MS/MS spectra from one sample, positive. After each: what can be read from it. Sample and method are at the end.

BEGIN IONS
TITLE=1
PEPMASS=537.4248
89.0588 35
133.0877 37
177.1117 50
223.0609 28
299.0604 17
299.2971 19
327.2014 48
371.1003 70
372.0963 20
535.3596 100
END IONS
Low-mass fragments fit 89.0588 C4H9O2+. Often a marker: 89.0588 (polyethylene glycol unit); isomers are possible. No confident formula. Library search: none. Eluted at 7.7 min.

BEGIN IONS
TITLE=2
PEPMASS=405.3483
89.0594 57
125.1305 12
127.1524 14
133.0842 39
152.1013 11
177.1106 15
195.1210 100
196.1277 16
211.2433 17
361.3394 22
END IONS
Low-mass fragments fit 125.1305 C9H17+, 89.0594 C4H9O2+. Often a marker: 89.0594 (polyethylene glycol unit); isomers are possible. No confident formula. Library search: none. Eluted at 7.7 min.

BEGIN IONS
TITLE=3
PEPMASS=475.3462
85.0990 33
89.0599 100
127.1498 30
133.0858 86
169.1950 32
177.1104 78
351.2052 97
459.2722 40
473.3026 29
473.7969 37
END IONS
Low-mass fragments fit 169.1950 C12H25+, 127.1498 C9H19+, 89.0599 C4H9O2+. Often a marker: 89.0599 (polyethylene glycol unit); isomers are possible. No confident formula. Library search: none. Eluted at 8.4 min.

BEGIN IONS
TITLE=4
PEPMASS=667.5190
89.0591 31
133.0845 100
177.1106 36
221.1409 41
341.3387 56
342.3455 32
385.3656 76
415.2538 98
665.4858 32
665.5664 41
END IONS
Low-mass fragments fit 89.0591 C4H9O2+. Often a marker: 89.0591 (polyethylene glycol unit); isomers are possible. No confident formula. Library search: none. Eluted at 8.5 min.

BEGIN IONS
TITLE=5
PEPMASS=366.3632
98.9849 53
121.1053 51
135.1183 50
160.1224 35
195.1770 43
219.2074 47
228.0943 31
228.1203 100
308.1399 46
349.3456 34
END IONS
Low-mass fragments fit 135.1183 C10H15+. No confident formula. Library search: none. Eluted at 8.9 min.

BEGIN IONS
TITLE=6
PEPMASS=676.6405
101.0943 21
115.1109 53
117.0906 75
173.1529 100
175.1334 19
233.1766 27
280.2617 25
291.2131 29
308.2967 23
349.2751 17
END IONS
No confident formula. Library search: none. Eluted at 9.5 min.

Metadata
Species: Homo sapiens
Acquired on: maXis
Preparation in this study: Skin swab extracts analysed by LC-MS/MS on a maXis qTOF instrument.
Material: skin swab extract
Project: skin swabs
